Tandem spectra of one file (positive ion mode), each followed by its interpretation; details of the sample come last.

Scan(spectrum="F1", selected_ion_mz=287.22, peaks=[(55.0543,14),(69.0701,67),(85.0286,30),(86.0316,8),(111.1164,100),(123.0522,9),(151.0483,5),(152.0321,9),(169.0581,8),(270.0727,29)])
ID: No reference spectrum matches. No confident formula. Small ions: 111.1164 C8H15+, 85.0286 C4H5O2+, 69.0701 C5H9+, 55.0543 C4H7+. Retention 5.5 min.

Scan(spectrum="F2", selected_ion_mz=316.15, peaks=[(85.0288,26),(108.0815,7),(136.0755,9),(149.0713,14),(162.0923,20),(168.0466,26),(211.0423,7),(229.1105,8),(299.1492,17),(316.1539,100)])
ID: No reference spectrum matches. No confident formula. Small ions: 136.0755 C8H10NO+, 85.0288 C4H5O2+. Retention 5.7 min.

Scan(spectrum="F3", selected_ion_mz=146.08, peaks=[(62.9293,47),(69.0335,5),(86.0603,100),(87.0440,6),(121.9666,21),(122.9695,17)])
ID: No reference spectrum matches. No confident formula. Small ions: 87.0440 C4H7O2+, 86.0603 C4H8NO+. Retention 5.8 min.

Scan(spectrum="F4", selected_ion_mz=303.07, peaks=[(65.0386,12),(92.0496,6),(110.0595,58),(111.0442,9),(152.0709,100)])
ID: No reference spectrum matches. No confident formula. Small ions: 152.0709 C8H10NO2+, 111.0442 C6H7O2+, 92.0496 C6H6N+, 65.0386 C5H5+. Retention 5.6 min.

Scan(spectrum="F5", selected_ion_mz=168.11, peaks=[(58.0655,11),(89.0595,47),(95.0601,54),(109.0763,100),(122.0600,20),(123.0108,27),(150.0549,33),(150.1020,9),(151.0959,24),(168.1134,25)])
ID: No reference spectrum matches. No confident formula. Small ions: 89.0595 C4H9O2+, 58.0655 C3H8N+. Retention 5.7 min.

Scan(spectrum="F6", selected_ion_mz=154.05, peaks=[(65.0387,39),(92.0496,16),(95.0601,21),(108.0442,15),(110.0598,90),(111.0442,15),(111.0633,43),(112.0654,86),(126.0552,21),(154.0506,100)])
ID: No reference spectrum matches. No confident formula. Small ions: 126.0552 C6H8NO2+, 111.0442 C6H7O2+, 110.0598 C6H8NO+, 108.0442 C6H6NO+, 92.0496 C6H6N+, 65.0387 C5H5+. Retention 5.7 min.

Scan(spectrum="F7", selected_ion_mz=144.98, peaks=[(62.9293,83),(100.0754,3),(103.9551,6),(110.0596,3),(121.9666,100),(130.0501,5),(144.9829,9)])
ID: Reads as inorganic or metal-containing ion. Retention 5.2 min.

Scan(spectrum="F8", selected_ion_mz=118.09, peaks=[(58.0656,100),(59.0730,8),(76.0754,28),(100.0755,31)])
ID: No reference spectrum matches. No confident formula. Retention 5.8 min.

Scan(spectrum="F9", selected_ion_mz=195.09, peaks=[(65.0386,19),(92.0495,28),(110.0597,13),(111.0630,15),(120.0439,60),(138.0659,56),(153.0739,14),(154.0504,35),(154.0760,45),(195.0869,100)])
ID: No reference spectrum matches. No confident formula. Small ions: 154.0504 C7H8NO3+, 92.0495 C6H6N+, 65.0386 C5H5+. Retention 5.9 min.

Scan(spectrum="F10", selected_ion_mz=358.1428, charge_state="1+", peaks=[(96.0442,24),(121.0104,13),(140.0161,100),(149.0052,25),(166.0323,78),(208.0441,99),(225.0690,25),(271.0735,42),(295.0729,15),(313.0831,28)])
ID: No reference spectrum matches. No confident formula. Small ions: 96.0442 C5H6NO+. Retention 5.3 min.

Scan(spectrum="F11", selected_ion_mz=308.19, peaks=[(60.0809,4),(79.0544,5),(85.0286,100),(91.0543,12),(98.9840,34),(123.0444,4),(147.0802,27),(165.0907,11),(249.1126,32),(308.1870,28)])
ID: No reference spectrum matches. No confident formula. Small ions: 91.0543 C7H7+, 85.0286 C4H5O2+. Retention 5.4 min.

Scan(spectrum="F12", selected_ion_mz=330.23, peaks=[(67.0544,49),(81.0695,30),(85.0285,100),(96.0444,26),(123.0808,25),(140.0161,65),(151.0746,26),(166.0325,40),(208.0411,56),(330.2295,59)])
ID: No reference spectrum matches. No confident formula. Small ions: 123.0808 C8H11O+, 96.0444 C5H6NO+, 85.0285 C4H5O2+, 81.0695 C6H9+, 67.0544 C5H7+. Retention 5.2 min.

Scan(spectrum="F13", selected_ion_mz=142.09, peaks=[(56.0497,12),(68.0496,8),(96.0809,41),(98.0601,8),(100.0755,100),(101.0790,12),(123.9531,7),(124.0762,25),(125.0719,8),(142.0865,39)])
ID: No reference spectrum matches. No confident formula. Retention 5.5 min.

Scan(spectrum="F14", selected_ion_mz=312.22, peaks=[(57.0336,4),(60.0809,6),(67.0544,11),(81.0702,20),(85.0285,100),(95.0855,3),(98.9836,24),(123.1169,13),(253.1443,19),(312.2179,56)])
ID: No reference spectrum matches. No confident formula. Small ions: 123.1169 C9H15+, 85.0285 C4H5O2+, 81.0702 C6H9+, 67.0544 C5H7+, 60.0809 C3H10N+. Retention 5.4 min.

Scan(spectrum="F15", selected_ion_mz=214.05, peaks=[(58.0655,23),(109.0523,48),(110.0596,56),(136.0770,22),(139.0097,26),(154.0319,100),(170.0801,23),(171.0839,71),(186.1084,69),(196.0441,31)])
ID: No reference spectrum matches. No confident formula. Small ions: 58.0655 C3H8N+. Retention 5.5 min.

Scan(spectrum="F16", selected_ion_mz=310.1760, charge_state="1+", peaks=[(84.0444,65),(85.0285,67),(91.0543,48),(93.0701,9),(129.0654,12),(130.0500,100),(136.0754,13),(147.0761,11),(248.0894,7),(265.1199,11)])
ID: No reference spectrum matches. No confident formula. Small ions: 147.0761 C5H11N2O3+, 136.0754 C8H10NO+, 130.0500 C5H8NO3+, 129.0654 C5H9N2O2+, 93.0701 C7H9+, 91.0543 C7H7+, 85.0285 C4H5O2+, 84.0444 C4H6NO+. Retention 5.4 min.

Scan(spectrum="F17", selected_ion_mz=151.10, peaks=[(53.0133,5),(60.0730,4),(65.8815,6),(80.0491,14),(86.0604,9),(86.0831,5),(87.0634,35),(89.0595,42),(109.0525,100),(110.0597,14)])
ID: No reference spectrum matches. No confident formula. Small ions: 110.0597 C6H8NO+, 86.0604 C4H8NO+, 80.0491 C5H6N+. Retention 6.0 min.

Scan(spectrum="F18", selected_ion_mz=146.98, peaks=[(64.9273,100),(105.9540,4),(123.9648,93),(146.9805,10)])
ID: Reads as inorganic or metal-containing ion. Retention 5.9 min.

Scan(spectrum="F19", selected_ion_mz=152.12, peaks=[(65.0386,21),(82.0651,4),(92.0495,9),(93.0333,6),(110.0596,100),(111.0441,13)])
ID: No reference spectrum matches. No confident formula. Small ions: 92.0495 C6H6N+, 65.0386 C5H5+. Retention 5.8 min.

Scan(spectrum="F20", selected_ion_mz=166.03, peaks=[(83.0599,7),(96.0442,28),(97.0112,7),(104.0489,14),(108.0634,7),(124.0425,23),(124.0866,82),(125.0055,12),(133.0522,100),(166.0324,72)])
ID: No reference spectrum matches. No confident formula. Small ions: 104.0489 C7H6N+. Retention 5.6 min.

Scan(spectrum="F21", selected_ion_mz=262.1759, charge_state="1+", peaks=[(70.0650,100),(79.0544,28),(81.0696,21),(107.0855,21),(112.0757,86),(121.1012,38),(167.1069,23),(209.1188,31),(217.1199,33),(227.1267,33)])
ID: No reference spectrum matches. No confident formula. Small ions: 121.1012 C9H13+, 112.0757 C6H10NO+, 107.0855 C8H11+, 81.0696 C6H9+, 70.0650 C4H8N+. Retention 5.2 min.

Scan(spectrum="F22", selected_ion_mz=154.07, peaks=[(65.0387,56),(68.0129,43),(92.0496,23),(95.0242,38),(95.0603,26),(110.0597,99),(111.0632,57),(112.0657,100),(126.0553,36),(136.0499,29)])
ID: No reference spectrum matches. No confident formula. Small ions: 92.0496 C6H6N+, 65.0387 C5H5+. Retention 5.2 min.

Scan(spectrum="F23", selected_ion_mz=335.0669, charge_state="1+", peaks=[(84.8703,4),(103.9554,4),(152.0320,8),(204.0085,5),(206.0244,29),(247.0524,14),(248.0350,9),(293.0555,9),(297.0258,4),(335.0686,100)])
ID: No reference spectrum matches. No confident formula. Retention 5.8 min.

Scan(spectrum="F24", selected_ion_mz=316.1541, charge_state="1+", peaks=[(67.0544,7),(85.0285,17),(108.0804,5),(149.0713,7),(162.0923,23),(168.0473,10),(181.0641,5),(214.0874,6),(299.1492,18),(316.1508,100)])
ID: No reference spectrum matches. No confident formula. Small ions: 108.0804 C7H10N+, 85.0285 C4H5O2+, 67.0544 C5H7+. Retention 6.0 min.

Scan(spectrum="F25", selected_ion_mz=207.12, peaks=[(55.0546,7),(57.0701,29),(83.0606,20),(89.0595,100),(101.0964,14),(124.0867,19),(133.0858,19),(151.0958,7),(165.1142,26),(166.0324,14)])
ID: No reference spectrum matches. No confident formula. Small ions: 133.0858 C6H13O3+, 124.0867 C6H10N3+, 83.0606 C4H7N2+, 57.0701 C4H9+, 55.0546 C4H7+. Retention 5.9 min.

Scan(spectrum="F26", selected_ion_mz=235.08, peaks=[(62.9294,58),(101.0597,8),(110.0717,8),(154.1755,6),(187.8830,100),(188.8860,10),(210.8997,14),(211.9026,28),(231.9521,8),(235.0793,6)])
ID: Reads as inorganic or metal-containing ion. Retention 5.6 min.

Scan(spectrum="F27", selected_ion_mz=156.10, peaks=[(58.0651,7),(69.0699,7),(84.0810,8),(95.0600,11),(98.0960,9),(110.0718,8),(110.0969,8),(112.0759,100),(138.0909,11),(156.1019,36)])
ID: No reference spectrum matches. No confident formula. Small ions: 112.0759 C6H10NO+, 110.0718 C5H8N3+, 98.0960 C6H12N+, 95.0600 C5H7N2+, 84.0810 C5H10N+, 69.0699 C5H9+, 58.0651 C3H8N+. Retention 5.5 min.

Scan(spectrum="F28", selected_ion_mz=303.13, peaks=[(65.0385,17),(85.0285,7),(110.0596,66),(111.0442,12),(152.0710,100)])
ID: Possibly a dimer of the ion at 152.0710. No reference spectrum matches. No confident formula. Small ions: 152.0710 C8H10NO2+, 111.0442 C6H7O2+, 110.0596 C6H8NO+, 85.0285 C4H5O2+, 65.0385 C5H5+. Retention 5.5 min.

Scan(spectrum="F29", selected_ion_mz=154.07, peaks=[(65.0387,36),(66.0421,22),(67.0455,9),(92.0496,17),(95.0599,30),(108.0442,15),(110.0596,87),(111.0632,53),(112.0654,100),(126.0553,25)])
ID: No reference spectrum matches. No confident formula. Small ions: 92.0496 C6H6N+, 65.0387 C5H5+. Retention 5.9 min.

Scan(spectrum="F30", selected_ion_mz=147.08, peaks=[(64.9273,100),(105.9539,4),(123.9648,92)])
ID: Reads as inorganic or metal-containing ion. Retention 5.9 min.

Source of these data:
Organism or sample type: Homo sapiens
Mass spectrometer: Q Exactive
Run details: smoking: NonSmoker; method: pHILIC, Q Exactive, positive mode MS/MS; material: urine; clinical group: resistant hypertension patients; extract: chloroform/methanol/water (1:3:1)
Data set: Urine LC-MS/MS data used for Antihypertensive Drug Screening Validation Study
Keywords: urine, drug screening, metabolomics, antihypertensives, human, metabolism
